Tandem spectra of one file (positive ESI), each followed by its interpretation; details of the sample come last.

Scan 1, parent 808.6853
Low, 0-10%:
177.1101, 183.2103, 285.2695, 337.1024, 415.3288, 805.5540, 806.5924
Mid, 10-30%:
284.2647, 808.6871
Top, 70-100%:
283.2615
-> [M+NH4]+ of C45H90O10; a weak lead is CCCCCCCCCCCCCCCC(=O)OCCOCCOCCOCCOCCOCCOCCOCCOCCCCCCCCCCCCC or something close to it. This scan alone may not settle the call. Eluted at 619 s.
Candidates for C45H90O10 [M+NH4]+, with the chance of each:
- CCCCCCCCCCCCCCCC(=O)OCCOCCOCCOCCOCCOCCOCCOCCOCCCCCCCCCCCCC: 0.70
- something else: 0.30
Peak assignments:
- m/z 283.2615 C18H35O2+
- m/z 808.6871 C45H94NO10+ (precursor)

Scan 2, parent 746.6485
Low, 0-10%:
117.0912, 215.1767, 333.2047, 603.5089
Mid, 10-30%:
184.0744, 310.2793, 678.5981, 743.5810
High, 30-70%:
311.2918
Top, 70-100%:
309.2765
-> Ion formula probably C43H88NO8+. Another ion of the same compound would help confirm this. Eluted at 630 s.
Peak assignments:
- m/z 117.0912 C6H13O2+
- m/z 184.0744 C12H10NO+
- m/z 309.2765 C20H37O2+
- m/z 333.2047 C20H29O4+
- m/z 678.5981 C42H80NO5+ (loss of CH8O3)

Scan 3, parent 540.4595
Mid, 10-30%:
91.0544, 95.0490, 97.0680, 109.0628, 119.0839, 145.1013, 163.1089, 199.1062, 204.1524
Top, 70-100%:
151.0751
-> Ion formula probably C32H62NO5+. Another ion of the same compound would help confirm this. Eluted at 629 s.
Peak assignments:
- m/z 91.0544 C7H7+
- m/z 95.0490 C6H7O+
- m/z 145.1013 C11H13+
- m/z 151.0751 C9H11O2+

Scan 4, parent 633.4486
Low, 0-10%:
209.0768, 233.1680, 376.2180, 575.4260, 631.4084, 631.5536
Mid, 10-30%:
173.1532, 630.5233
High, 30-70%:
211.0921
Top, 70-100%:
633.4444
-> Ion formula probably C39H62NaO5+. Another ion of the same compound would help confirm this. Eluted at 618 s.

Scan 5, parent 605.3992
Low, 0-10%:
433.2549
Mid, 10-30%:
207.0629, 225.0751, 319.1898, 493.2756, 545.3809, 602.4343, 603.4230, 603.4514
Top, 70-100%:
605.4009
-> Ion formula probably C33H58NaO8+. Another ion of the same compound would help confirm this. Eluted at 612 s.

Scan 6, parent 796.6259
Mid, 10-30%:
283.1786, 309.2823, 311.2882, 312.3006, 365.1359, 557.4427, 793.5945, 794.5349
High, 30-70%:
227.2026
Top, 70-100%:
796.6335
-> Ion formula probably C46H86NO9+. Another ion of the same compound would help confirm this. Eluted at 631 s.

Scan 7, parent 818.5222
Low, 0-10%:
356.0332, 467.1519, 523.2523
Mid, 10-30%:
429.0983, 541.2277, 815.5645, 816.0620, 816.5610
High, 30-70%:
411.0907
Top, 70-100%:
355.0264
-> Ion formula probably C42H76NO14+. Another ion of the same compound would help confirm this. Eluted at 611 s.

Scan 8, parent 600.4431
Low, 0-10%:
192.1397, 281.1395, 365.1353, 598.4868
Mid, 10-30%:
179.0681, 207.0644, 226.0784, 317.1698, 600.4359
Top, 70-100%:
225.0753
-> C33H62NO8+; most likely C33H58O8 as [M+NH4]+. No structure assigned. This scan alone may not settle the call. Eluted at 613 s.
Peak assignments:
- m/z 207.0644 C11H11O4+
- m/z 225.0753 C11H13O5+

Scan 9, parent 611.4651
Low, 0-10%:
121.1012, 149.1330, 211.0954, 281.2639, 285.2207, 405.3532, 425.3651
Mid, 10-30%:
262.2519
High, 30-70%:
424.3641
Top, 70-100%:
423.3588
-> Ion formula C39H63O5+; adduct and structure open. This scan alone may not settle the call. Eluted at 617 s.
Peak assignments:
- m/z 121.1012 C9H13+
- m/z 149.1330 C11H17+
- m/z 211.0954 C11H15O4+
- m/z 285.2207 C20H29O+
- m/z 423.3588 C30H47O+

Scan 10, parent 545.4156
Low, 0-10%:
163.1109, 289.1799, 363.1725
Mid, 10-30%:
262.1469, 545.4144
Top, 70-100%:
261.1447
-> Ion formula probably C32H58NaO5+. Eluted at 629 s.
Peak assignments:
- m/z 261.1447 C14H22NaO3+
- m/z 545.4144 C32H58NaO5+ (precursor)

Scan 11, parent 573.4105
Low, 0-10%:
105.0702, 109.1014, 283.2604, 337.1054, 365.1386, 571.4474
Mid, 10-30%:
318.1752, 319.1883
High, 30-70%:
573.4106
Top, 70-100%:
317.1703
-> C33H58NaO6+; most likely C33H58O6 as [M+Na]+. No structure assigned. Eluted at 611 s.
Peak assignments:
- m/z 105.0702 C8H9+
- m/z 109.1014 C8H13+
- m/z 317.1703 C17H26NaO4+
- m/z 573.4106 C33H58NaO6+ (precursor)

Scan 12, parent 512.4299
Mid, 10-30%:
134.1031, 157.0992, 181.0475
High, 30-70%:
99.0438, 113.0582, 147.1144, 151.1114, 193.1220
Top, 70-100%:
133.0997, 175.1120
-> Ion formula probably C30H58NO5+. This scan alone may not settle the call. Eluted at 621 s.

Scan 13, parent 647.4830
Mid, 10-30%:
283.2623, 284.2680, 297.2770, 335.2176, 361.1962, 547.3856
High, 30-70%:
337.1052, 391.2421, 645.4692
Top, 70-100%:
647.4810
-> Unassigned. Eluted at 628 s.

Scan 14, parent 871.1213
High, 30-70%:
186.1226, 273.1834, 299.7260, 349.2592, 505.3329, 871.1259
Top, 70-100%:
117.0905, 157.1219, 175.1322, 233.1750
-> Fragments with one fitting formula: 157.1219 C9H17O2+. Eluted at 632 s.

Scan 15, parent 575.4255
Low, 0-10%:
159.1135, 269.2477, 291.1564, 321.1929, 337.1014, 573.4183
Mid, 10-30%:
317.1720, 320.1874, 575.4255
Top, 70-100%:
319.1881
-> Ion formula probably C33H60NaO6+. Eluted at 621 s.
Peak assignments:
- m/z 269.2477 C17H33O2+
- m/z 291.1564 C15H24NaO4+
- m/z 317.1720 C17H26NaO4+
- m/z 319.1881 C17H28NaO4+

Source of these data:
Sample origin: Homo sapiens
Instrument: maXis
Study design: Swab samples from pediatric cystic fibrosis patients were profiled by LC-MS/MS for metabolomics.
Method: maXis LC-MS/MS
Clinical group: pediatric cystic fibrosis
Dataset: Pediatric CF samples
Keywords: Cystic fibrosis, pediatric
